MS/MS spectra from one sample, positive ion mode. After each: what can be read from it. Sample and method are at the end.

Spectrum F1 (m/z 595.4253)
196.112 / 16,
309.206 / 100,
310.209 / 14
Ion formula probably C32H60NaO8+. tR 9.8 min.

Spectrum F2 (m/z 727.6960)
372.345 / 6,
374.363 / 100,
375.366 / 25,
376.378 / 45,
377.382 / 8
Formula candidates: C44H91N2O5+, score 0.22. tR 12.1 min.

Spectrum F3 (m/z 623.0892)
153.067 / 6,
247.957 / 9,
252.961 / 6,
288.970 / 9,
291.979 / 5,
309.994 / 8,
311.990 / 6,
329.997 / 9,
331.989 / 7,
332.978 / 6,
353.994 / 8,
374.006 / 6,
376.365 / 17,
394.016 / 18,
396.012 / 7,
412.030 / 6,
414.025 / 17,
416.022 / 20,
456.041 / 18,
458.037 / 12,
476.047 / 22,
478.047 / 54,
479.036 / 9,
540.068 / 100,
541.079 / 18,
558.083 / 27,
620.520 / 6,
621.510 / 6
Formula candidates: C18H29N2O18P2+, score 0.15. tR 13.0 min.

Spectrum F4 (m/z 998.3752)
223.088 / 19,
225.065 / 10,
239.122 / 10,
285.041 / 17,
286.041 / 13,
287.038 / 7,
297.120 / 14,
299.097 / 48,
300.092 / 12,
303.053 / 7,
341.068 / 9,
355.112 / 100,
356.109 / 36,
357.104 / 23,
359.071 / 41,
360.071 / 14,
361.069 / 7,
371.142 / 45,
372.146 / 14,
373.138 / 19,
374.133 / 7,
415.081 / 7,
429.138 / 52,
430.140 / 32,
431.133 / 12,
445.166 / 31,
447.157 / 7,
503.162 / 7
Reads as siloxane background ion. This scan alone may not settle the call. tR 13.6 min.

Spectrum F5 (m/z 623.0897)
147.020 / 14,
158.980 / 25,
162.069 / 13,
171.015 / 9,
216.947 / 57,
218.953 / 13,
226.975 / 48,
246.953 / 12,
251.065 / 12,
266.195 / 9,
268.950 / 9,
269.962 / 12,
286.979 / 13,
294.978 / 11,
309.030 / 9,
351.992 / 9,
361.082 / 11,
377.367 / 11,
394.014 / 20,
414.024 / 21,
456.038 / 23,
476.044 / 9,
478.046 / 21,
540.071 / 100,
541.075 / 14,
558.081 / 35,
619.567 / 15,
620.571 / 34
Formula candidates: C18H29N2O18P2+, score 0.10. tR 14.0 min.

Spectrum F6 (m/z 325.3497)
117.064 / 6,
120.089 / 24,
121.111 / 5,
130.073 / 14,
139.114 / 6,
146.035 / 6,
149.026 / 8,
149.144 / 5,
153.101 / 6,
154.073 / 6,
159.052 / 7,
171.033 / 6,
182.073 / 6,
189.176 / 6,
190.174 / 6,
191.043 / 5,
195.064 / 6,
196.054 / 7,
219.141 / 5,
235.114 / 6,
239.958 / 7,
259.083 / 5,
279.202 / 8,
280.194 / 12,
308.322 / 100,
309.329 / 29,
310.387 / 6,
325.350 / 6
Neutral losses: NH3 to 308.322. Low-mass fragments fit 117.064 C4H9N2O2+. tR 9.9 min.

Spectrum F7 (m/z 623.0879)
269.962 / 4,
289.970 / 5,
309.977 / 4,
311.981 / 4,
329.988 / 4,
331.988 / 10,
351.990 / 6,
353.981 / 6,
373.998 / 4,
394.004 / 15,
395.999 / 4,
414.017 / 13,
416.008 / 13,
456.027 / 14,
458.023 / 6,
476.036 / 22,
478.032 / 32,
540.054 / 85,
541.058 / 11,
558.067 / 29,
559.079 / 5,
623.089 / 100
Formula candidates: C18H29N2O18P2+, score 0.11. tR 11.4 min.

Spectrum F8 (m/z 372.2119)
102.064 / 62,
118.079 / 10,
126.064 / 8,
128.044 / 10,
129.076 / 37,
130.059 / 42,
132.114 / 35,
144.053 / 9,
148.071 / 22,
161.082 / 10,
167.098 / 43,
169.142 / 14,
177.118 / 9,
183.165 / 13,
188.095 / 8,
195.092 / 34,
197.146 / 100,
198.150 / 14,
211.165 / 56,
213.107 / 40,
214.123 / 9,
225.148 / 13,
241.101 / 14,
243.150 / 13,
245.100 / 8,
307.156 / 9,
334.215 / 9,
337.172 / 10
Neutral losses: H2O + NH3 to 337.172. Low-mass fragments fit 132.114 C5H14N3O+. tR 9.1 min.

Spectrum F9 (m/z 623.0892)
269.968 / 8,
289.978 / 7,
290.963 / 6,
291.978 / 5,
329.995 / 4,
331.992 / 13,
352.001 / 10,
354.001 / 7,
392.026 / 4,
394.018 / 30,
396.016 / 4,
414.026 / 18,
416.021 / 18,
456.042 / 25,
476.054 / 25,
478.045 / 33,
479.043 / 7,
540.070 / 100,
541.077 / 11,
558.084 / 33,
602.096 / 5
Formula candidates: C18H29N2O18P2+, score 0.17. tR 14.5 min.

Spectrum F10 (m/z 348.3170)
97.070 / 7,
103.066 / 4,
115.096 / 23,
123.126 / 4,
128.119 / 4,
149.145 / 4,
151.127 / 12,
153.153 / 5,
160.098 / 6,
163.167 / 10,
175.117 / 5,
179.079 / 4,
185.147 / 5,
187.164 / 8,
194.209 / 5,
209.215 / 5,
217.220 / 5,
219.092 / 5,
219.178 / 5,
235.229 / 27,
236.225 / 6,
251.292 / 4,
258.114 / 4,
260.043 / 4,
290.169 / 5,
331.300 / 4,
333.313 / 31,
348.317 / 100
Low-mass fragments fit 115.096 C4H11N4+. tR 11.9 min.

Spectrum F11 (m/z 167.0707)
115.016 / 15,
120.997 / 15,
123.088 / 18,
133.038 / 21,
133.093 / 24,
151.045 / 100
Ion formula probably C9H11O3+. This scan alone may not settle the call. Much of the strong signal is not assigned to this ion. tR 18.5 min.

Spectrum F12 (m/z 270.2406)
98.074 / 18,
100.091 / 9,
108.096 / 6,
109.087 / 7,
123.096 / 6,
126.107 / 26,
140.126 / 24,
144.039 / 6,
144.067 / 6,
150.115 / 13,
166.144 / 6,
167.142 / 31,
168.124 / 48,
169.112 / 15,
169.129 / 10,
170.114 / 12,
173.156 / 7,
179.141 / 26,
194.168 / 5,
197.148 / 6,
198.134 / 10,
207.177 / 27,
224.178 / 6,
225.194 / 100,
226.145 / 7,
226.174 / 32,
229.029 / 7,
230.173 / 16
Ion formula probably C16H32NO2+. This scan alone may not settle the call. Much of the strong signal is not assigned to this ion. tR 12.6 min.

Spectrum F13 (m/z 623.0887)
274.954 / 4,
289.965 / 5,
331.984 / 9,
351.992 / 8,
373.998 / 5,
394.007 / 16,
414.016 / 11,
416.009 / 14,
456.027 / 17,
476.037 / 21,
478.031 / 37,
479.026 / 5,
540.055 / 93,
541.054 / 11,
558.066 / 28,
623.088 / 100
Formula candidates: C18H29N2O18P2+, score 0.14. tR 10.9 min.

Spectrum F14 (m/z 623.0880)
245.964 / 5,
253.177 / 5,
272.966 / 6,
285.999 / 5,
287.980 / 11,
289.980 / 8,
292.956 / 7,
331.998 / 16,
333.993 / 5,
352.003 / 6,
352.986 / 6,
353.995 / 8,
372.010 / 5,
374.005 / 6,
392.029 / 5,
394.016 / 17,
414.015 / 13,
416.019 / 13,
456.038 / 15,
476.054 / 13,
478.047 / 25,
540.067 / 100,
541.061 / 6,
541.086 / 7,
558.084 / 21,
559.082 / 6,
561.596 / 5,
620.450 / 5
Formula candidates: C18H29N2O18P2+, score 0.13. tR 13.1 min.

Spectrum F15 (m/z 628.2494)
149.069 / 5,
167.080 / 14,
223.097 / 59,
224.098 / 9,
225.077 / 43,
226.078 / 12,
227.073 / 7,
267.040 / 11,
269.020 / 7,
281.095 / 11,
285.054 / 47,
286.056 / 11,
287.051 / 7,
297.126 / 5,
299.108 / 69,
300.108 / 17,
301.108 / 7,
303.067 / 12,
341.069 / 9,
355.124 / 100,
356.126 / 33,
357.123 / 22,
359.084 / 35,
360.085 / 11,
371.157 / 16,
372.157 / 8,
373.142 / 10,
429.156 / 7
Reads as siloxane background ion. This scan alone may not settle the call. tR 12.4 min.

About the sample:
Organism listed for the study: Colostethus panamansis
Instrument: maXis
Study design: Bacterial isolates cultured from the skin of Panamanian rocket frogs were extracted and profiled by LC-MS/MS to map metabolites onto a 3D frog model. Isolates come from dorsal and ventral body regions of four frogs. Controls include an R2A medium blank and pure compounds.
Run details: setting: dorsal skin; medium: R2A broth; extract: ethyl acetate
Project: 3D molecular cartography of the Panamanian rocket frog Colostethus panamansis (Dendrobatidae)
